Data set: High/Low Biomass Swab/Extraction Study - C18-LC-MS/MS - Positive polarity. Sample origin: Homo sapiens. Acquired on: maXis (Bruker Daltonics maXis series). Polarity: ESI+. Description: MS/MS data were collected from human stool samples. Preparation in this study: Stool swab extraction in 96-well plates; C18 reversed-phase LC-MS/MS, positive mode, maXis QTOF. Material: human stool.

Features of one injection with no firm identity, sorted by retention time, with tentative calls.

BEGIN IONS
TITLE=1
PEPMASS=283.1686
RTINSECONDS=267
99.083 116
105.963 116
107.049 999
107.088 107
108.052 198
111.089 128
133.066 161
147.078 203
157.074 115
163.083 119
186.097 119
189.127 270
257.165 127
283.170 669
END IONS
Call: Ion formula probably C19H23O2+.

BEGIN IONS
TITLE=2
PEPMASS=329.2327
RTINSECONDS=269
97.099 143
111.082 204 C7H11O+
125.095 207 C8H13O+
157.102 146 C12H13+ (loss of C6H20O5)
189.109 173
193.123 235
211.132 925 C12H19O3+ (loss of C6H14O2)
275.200 171 C18H27O2+ (loss of 3 H2O)
291.192 138
293.211 999 C18H29O3+ (loss of 2 H2O)
294.215 297
295.221 372
311.222 765 C18H31O4+ (loss of H2O)
312.225 264
END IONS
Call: Ion formula probably C18H33O5+.

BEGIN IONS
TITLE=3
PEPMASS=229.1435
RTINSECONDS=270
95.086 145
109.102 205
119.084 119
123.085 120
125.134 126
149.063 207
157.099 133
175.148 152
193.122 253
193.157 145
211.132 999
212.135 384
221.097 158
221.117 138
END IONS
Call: Ion formula probably C12H21O4+. Much of the strong signal is not assigned to this ion.

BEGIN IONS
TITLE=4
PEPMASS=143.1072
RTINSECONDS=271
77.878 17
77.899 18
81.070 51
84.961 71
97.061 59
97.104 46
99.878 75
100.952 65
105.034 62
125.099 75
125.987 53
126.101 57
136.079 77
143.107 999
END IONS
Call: C8H15O2+; most likely C8H14O2 as [M+H]+. No structure assigned.

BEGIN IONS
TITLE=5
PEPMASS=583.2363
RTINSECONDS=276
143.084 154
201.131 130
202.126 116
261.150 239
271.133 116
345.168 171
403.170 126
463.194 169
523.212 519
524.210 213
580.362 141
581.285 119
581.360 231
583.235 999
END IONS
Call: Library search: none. No confident formula. Precursor loses C2H4O2 to 523.212, C6H12O6 to 403.170.

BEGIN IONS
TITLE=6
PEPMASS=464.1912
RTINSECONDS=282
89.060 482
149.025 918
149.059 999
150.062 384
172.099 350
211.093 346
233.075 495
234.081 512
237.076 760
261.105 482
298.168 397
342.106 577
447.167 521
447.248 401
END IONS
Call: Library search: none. No confident formula. Precursor loses NH3 to 447.167. By mass alone: 89.060 C4H9O2+. Commonly read as 89.060 (polyethylene glycol unit), though other structures fit.

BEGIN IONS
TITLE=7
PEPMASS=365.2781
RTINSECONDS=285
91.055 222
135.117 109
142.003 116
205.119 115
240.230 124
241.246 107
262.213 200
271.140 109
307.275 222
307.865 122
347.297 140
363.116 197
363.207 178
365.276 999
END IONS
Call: [M+Na]+ of C19H38N2O3; a weak lead is Lauramidopropyl betaine, CCCCCCCCCCCC(=O)NCCC[N+](C)(C)CC(=O)[O-] or something close to it.

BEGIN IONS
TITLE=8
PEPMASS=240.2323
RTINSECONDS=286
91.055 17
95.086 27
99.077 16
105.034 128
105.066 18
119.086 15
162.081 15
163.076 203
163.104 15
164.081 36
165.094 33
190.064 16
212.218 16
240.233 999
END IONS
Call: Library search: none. No confident formula. By mass alone: 95.086 C7H11+.

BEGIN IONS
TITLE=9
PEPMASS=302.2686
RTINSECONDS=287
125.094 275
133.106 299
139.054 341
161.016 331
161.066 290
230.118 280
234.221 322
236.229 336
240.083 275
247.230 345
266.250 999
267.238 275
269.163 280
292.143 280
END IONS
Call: Ion formula probably C17H36NO3+. A better scan would help confirm this. Much of the strong signal is not assigned to this ion.

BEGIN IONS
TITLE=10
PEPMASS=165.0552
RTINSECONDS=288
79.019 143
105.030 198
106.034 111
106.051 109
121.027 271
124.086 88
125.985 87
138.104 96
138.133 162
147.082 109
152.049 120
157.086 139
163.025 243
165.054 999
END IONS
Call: Ion formula C9H9O3+; adduct and structure open.

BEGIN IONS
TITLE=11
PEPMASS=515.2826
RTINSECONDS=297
171.101 35
223.144 41
267.157 105 C13H24NaO4+
269.137 999
270.140 122
281.140 30
291.143 37
341.010 34
479.340 32
END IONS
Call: [2M+Na]+ of C12H22O5; best candidate, uncertain: dibutyl (s)-malate, CCCCOC(=O)CC(O)C(=O)OCCCC. This ion alone may not settle the call.

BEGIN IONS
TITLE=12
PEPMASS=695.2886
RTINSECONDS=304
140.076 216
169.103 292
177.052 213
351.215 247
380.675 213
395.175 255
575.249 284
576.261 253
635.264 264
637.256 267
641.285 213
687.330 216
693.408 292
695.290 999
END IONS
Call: Ion formula probably C32H48NaO15+. The call may need more than this one scan.

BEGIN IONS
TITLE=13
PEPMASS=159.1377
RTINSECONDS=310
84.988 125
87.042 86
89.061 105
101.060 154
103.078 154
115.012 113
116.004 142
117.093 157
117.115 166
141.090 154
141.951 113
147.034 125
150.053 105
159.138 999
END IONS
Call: Ion formula C9H19O2+; adduct and structure open. A better scan would help confirm this.

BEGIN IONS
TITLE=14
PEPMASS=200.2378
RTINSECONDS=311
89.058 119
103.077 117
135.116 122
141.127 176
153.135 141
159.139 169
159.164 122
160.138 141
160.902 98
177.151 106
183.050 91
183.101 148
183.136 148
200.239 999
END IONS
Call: Ion formula probably C13H30N+. Much of the strong signal is not assigned to this ion.

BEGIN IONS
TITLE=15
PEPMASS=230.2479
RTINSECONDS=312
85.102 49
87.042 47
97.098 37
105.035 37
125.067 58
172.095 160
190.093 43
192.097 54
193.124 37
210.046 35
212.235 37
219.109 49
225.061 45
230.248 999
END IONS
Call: Ion formula probably C14H32NO+.

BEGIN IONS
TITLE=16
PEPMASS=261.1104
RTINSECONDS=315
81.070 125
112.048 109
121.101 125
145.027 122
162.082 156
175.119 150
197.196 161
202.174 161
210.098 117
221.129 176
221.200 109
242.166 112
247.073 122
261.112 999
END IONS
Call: Ion formula probably C13H18NaO4+. This ion alone may not settle the call.

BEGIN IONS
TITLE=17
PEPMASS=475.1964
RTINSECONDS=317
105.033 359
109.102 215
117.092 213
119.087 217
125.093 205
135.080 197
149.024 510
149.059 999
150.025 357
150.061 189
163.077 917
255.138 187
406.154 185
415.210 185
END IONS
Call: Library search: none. No confident formula. By mass alone: 109.102 C8H13+.

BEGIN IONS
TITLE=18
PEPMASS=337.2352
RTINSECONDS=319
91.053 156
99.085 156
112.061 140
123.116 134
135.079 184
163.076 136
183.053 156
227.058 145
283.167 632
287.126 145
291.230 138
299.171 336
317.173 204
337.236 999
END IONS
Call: Ion formula C18H34NaO4+; adduct and structure open. This ion alone may not settle the call. Much of the strong signal is not assigned to this ion.

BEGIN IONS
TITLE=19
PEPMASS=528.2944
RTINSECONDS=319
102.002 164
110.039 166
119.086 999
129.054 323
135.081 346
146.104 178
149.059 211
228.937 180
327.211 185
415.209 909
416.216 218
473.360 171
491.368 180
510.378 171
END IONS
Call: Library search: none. No confident formula. By mass alone: 119.086 C9H11+.

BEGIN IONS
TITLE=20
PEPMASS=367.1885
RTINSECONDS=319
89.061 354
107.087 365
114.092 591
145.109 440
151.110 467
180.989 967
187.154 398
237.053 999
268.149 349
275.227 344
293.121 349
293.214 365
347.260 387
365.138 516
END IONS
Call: Ion formula probably C16H32O7P+. A better scan would help confirm this. Much of the strong signal is not assigned to this ion.

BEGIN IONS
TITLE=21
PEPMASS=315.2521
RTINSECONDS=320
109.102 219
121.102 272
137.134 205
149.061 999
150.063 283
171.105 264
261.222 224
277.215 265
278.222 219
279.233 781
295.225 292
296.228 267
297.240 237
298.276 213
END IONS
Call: Ion formula probably C18H35O4+.

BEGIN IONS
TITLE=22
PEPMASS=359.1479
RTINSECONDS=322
105.036 269
121.029 440 C7H5O2+
163.076 999 C10H11O2+ (loss of C10H12O4)
164.079 196
165.093 107
171.097 104
179.070 967 C10H11O3+ (loss of C10H12O3)
183.110 113
226.217 188
241.143 132
281.211 139
295.216 124
340.291 126
357.255 135
END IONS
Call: C20H23O6+; most likely C20H22O6 as [M+H]+. No structure assigned. A better scan would help confirm this.

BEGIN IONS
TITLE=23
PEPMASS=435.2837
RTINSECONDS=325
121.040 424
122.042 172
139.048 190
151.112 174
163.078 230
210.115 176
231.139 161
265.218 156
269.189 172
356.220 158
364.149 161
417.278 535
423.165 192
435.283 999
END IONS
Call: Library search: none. No confident formula.

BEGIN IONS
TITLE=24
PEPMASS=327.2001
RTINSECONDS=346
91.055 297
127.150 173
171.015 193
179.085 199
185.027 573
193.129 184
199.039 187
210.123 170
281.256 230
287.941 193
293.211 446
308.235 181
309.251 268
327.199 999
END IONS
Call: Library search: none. Candidate ion formulas, none certain: C18H31O3S+ (44% of fragment height). Precursor loses H2S to 293.211. By mass alone: 91.055 C7H7+. Commonly read as 91.055 (benzyl or tropylium), though other structures fit.

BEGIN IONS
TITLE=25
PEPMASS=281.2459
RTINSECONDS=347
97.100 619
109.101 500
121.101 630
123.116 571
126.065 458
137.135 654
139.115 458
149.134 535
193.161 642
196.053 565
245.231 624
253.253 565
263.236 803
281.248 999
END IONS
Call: Ion formula probably C18H33O2+. Much of the strong signal is not assigned to this ion.

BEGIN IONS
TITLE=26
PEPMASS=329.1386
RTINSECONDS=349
91.055 85 C7H7+
105.033 175 C7H5O+
106.039 41
119.051 224 C8H7O+
149.060 999 C9H9O2+ (loss of C10H12O3)
150.065 72
163.076 845 C10H11O2+ (loss of C9H10O3)
164.080 100
165.057 74
165.079 33
272.220 45
291.229 42
293.206 76
327.197 50
END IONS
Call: C19H21O5+; most likely C19H20O5 as [M+H]+. No structure assigned. A better scan would help confirm this.

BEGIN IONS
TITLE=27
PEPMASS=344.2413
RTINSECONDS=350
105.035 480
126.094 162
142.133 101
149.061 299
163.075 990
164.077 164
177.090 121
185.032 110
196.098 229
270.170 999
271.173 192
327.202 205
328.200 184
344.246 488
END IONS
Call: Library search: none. No confident formula. By mass alone: 142.133 C7H16N3+.

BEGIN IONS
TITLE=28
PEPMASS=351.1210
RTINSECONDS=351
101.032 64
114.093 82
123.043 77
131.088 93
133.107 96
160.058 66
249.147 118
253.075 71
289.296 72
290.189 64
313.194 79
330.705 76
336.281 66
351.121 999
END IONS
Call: Ion formula probably C19H20NaO5+. This ion alone may not settle the call.

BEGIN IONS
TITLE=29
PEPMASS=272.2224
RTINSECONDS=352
85.101 37
90.055 999 C3H8NO2+ (loss of C12H22O)
91.059 71
95.084 84 C7H11+ (loss of C8H19NO3)
109.101 44 C8H13+ (loss of C7H17NO3)
183.174 66 C12H23O+ (loss of C3H7NO2)
219.208 44
237.225 38
270.313 35
272.222 452 C15H30NO3+ (precursor)
END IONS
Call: [M+H]+ of C15H29NO3; probably 2-(dodecanoylamino)propanoic acid, CCCCCCCCCCCC(=O)NC(C)C(=O)O or a near isomer. Class: Carboxylic acids and derivatives.
Candidates for C15H29NO3 [M+H]+, with the chance of each: 2-(dodecanoylamino)propanoic acid, CCCCCCCCCCCC(=O)NC(C)C(=O)O, p=0.39 | N-Dodecanoyl-N-methylglycine, CCCCCCCCCCCC(=O)N(C)CC(=O)O, p=0.17 | other, p=0.44
